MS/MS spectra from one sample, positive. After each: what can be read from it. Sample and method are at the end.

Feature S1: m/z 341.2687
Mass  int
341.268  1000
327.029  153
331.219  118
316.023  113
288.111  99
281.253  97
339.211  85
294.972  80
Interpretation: Tentative composition C20H37O4+. This ion alone may not settle the call. RT 402 s.

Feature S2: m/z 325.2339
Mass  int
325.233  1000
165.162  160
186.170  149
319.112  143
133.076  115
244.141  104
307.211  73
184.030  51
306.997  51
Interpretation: Composition C17H34NaO4+; not identified further. This ion alone may not settle the call. RT 393 s.

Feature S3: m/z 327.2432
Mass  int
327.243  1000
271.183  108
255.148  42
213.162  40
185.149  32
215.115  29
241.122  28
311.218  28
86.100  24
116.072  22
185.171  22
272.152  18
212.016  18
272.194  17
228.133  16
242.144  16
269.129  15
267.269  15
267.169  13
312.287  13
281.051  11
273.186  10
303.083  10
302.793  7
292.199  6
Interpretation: Composition C21H31N2O+; not identified further. This scan alone may not settle the call. RT 375 s.

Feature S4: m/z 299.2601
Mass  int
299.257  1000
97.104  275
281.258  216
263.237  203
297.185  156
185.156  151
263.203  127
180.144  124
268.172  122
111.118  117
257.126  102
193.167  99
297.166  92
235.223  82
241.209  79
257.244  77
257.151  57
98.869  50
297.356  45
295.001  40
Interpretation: Tentative composition C18H35O3+. This scan alone may not settle the call. RT 395 s.

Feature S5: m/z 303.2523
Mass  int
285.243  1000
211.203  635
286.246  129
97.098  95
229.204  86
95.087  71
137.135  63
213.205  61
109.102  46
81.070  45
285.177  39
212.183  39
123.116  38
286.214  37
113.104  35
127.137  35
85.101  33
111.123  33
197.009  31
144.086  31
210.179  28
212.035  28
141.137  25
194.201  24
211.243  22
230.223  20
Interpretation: A weak lead: MG 14:0, C17H34O4, [M+H]+. This scan alone may not settle the call. RT 392 s.
Annotated peaks: m/z 285.243 C17H33O3+ loss of H2O | m/z 211.203 C14H27O+ loss of C3H8O3 | m/z 109.102 C8H13+ loss of C9H22O4 | m/z 81.070 C6H9+

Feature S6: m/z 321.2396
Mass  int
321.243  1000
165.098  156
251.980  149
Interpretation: Tentative composition C18H34NaO3+. This ion alone may not settle the call. RT 401 s.

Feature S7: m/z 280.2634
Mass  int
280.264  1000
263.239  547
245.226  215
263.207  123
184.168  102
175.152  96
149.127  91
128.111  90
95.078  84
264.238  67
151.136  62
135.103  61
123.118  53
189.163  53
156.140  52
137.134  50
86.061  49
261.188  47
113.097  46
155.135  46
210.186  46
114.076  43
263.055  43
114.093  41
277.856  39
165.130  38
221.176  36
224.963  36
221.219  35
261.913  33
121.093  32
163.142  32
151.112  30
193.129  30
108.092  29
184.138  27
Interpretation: A weak lead: FA 18:2 amide, C18H33NO, [M+H]+. RT 409 s.
Annotated peaks: m/z 280.264 C18H34NO+ precursor | m/z 263.239 C18H31O+ loss of NH3 | m/z 245.226 C18H29+ loss of H2O + NH3 | m/z 210.186 C13H24NO+ loss of C5H10 | m/z 184.168 C11H22NO+ loss of C7H12 | m/z 151.112 C10H15O+ loss of C8H19N | m/z 137.134 C10H17+ loss of C8H17NO | m/z 123.118 C9H15+ loss of C9H19NO | m/z 114.093 C6H12NO+ loss of C12H22 | m/z 113.097 C7H13O+ loss of C11H21N | m/z 86.061 C4H8NO+ loss of C14H26

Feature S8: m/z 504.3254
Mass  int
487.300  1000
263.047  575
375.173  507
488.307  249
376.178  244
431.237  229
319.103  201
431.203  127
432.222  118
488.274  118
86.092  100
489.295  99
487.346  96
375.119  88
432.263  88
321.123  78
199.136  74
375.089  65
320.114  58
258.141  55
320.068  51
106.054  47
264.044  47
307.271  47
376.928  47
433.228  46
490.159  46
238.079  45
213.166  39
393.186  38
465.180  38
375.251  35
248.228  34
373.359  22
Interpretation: Tentative composition C29H47NO4P+. RT 412 s.
Structure candidates for C29H43O4P [M+NH4]+, most likely first: CC(C)(C)c1cc2c(c(C(C)(C)C)c1)OP(=O)(O)Oc1c(cc(C(C)(C)C)cc1C(C)(C)C)C2: 0.47 | something else: 0.53
Annotated peaks: m/z 487.300 C29H44O4P+ loss of NH3 | m/z 432.263 C25H39NO3P+ loss of C4H8O | m/z 431.237 C25H36O4P+ loss of C4H11N | m/z 375.173 C21H28O4P+ loss of C8H19N | m/z 321.123 C17H22O4P+ loss of C12H25N

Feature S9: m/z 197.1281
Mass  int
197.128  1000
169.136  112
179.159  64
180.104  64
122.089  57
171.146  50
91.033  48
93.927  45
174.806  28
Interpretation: Composition C10H17N2O2+; not identified further. This scan alone may not settle the call. RT 413 s.

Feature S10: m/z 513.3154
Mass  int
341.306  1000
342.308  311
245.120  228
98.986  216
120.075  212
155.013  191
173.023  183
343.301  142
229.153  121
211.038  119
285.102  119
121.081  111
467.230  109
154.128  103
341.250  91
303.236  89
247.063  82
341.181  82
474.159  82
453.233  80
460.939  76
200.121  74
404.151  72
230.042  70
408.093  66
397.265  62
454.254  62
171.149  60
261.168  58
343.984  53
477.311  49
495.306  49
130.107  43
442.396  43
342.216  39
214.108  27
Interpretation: A weak lead: LPG 18:0, C24H49O9P, [M+H]+. RT 404 s.

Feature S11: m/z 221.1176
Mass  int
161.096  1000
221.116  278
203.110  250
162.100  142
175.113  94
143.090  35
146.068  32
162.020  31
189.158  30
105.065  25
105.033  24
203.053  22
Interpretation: Composition C13H17O3+; not identified further. This scan alone may not settle the call. RT 366 s.
Annotated peaks: m/z 221.116 C13H17O3+ precursor | m/z 175.113 C12H15O+ loss of CH2O2 | m/z 161.096 C11H13O+ loss of C2H4O2

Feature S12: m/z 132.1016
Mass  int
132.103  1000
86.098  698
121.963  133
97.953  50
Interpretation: Composition C6H14NO2+; not identified further. RT 389 s.

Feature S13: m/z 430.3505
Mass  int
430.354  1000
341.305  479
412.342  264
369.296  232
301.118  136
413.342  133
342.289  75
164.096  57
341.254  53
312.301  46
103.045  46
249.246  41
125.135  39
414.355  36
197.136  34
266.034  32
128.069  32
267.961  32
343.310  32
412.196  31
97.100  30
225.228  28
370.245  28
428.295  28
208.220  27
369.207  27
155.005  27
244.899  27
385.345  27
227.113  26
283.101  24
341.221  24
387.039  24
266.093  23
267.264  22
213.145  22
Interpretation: Neutral losses: H2O to 412.342. Candidate ion formulas, none certain: C24H48NO5+ (61% of fragment height). Top candidate: [M+H]+ of C24H47NO5. Under C24H48NO5+: main product ions: 412.342 C24H46NO4+, 369.296 C22H41O4+, 341.305 C21H41O3+, 128.069 C6H10NO2+, 97.100 C7H13+. RT 407 s.

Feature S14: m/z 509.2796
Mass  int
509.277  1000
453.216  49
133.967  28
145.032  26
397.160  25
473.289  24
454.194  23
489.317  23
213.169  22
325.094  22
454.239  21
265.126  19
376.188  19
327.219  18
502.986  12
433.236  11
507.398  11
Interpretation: Tentative composition C29H43NaO4P+. This ion alone may not settle the call. RT 413 s.

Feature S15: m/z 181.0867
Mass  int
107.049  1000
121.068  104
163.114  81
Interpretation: Likely formula C10H12O3 ([M+H]+, ion C10H13O3+). RT 388 s.
Structure candidates for C10H12O3 [M+H]+, most likely first: Methyl 3-(4-hydroxyphenyl)propionate, COC(=O)CCc1ccc(O)cc1: 0.26 | ethyl 2-(7-oxabicyclo[4.1.0]hepta-2,4-dien-2-yl)acetate, CCOC(=O)CC1=CC=CC2OC12: 0.04 | something else: 0.70
Annotated peaks: m/z 107.049 C7H7O+ loss of C3H6O2

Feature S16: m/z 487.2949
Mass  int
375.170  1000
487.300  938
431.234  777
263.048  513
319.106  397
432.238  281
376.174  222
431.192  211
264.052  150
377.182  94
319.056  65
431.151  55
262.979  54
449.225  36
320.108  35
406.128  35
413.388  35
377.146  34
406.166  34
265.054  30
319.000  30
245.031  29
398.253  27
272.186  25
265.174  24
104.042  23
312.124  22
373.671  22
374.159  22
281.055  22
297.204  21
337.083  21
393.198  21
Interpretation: [M+H]+ of C29H43O4P; best candidate, uncertain: CC(C)(C)c1cc2c(c(C(C)(C)C)c1)OP(=O)(O)Oc1c(cc(C(C)(C)C)cc1C(C)(C)C)C2. Class: Organic phosphoric acids and derivatives. RT 415 s.
Structure candidates for C29H43O4P [M+H]+, most likely first: CC(C)(C)c1cc2c(c(C(C)(C)C)c1)OP(=O)(O)Oc1c(cc(C(C)(C)C)cc1C(C)(C)C)C2: 0.54 | COP1(=O)Oc2c(cc(C(C)(C)C)cc2C(C)(C)C)-c2cc(C(C)(C)C)cc(C(C)(C)C)c2O1: 0.03 | CC(C)(C)c1cc(C(C)(C)C)c2cc1Cc1cc(c(C(C)(C)C)cc1C(C)(C)C)OP(=O)(O)O2: 0.03 | something else: 0.40
Annotated peaks: m/z 487.300 C29H44O4P+ precursor | m/z 431.234 C25H36O4P+ loss of C4H8 | m/z 375.170 C21H28O4P+ loss of C8H16 | m/z 319.106 C17H20O4P+ loss of C12H24

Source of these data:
Species: Staphylococcus caprae
MS platform: maXis
Sample metadata: material: bacterial culture supernatant extract; medium: Tryptic Soy Broth; setting: healthy human skin isolate; extract: methanol
Study: Staphylococcus healthy skin isolates
